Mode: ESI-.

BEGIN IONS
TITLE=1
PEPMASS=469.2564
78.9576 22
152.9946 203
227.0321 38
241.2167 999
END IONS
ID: Likely the lipid LPG 15:0 (C21H43O9P, [M-H]-). Estimated probability 0.80.
Annotated peaks: 241.2167 C15H29O2-

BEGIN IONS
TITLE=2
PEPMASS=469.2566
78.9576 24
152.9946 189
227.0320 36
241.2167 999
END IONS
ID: Likely the lipid LPG 15:0 (C21H43O9P, [M-H]-). Estimated probability 0.80.
Annotated peaks: 241.2167 C15H29O2-

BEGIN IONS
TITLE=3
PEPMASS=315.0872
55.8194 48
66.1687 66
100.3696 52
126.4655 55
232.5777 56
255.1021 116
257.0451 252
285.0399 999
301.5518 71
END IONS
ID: C17H15O6-; most likely C17H16O6 as [M-H]-. No structure assigned. Estimated probability 0.84.
Annotated peaks: 285.0399 C15H9O6- loss of C2H6; 257.0451 C14H9O5- loss of C3H6O

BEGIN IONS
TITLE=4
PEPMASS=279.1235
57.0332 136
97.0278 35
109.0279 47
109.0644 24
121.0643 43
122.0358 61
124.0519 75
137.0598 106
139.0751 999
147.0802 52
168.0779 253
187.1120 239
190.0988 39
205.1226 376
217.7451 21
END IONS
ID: C15H19O5-; most likely C15H20O5 as [M-H]-. No structure assigned.

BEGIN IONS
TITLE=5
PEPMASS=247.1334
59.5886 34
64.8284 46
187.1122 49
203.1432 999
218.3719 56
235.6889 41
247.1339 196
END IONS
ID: C15H19O3-; most likely C15H20O3 as [M-H]-. No structure assigned. Estimated probability 0.90.
Annotated peaks: 247.1339 C15H19O3- (precursor); 203.1432 C14H19O- loss of CO2; 187.1122 C13H15O- loss of C2H4O2

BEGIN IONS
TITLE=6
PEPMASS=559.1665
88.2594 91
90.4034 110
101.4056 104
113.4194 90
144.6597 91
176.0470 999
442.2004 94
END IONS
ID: C24H31O15-; most likely C24H32O15 as [M-H]-. No structure assigned. This scan alone may not settle the call. Estimated probability 0.92.
Annotated peaks: 176.0470 C10H8O3-•

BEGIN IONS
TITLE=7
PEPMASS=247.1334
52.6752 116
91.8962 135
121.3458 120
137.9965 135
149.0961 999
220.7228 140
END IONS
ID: Tentative composition C15H19O3-.

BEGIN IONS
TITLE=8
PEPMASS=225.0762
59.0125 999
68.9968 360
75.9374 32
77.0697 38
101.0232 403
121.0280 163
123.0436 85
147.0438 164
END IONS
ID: Ion formula C11H13O5-; adduct and structure open.

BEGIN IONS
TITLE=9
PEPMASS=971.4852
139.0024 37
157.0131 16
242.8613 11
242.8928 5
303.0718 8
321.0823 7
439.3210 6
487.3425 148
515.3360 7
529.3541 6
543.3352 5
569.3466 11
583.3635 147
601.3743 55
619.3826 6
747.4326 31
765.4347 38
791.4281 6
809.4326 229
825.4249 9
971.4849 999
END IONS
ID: [M-H]- of C48H76O20; a weak lead is CC1OC(OC2C(C(=O)O)OC(OC3C(O)CC4(C)C(CCC5(C)C4CC=C4C6CC(C)(C)CCC6(C(=O)OC6OC(CO)C(O)C(O)C6O)CCC45C)C3(C)CO)C(O)C2O)C(O)C(O)C1O or something close to it. Class: Prenol lipids. Estimated probability 0.52.
Possible structures for C48H76O20 [M-H]- (probability): CC1OC(OC2C(O)C(OC3C(O)CC4(C)C(CCC5(C)C4CC=C4C6CC(C)(C)CCC6(C(=O)OC6OC(CO)C(O)C(O)C6O)CCC45C)C3(C)CO)OC(C(=O)O)C2O)C(O)C(O)C1O: 0.17; CC1OC(OC2C(C(=O)O)OC(OC3C(O)CC4(C)C(CCC5(C)C4CC=C4C6CC(C)(C)CCC6(C(=O)OC6OC(CO)C(O)C(O)C6O)CCC45C)C3(C)CO)C(O)C2O)C(O)C(O)C1O: 0.09; none of these: 0.74
Annotated peaks: 971.4849 C48H75O20- (precursor); 809.4326 C42H65O15-; 747.4326 C41H63O12-; 601.3743 C35H53O8-; 583.3635 C35H51O7-; 487.3425 C30H47O5-

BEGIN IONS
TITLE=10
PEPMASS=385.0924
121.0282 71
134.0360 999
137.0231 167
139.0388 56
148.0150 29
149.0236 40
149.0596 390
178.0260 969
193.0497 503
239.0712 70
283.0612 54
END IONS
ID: C20H17O8-; most likely C20H18O8 as [M-H]-. No structure assigned.

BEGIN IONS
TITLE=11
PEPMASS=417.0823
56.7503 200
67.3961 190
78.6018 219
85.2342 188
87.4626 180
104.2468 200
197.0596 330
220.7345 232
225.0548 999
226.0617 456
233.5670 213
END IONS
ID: Ion formula C20H17O10-; adduct and structure open.

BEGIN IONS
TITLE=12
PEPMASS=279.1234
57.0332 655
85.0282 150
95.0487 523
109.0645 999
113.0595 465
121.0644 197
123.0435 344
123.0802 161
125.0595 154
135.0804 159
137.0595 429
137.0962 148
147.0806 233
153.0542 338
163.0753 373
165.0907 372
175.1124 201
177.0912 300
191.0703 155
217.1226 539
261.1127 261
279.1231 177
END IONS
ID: Ion formula C15H19O5-; adduct and structure open.

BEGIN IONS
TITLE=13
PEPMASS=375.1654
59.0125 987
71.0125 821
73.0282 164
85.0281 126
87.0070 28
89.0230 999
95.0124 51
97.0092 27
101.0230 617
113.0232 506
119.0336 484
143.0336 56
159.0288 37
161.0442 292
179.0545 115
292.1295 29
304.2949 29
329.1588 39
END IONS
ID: C17H27O9-; most likely C17H28O9 as [M-H]-. No structure assigned.

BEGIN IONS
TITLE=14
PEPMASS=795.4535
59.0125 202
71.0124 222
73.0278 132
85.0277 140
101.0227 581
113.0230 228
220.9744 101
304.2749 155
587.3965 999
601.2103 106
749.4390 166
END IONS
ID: Ion formula C42H67O14-; adduct and structure open.

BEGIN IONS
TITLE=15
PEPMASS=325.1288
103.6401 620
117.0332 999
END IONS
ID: Tentative composition C16H21O7-. This scan alone may not settle the call.

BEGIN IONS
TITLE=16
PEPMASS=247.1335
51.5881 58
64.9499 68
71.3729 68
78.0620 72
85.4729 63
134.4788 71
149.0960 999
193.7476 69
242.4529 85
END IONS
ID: Tentative composition C15H19O3-.
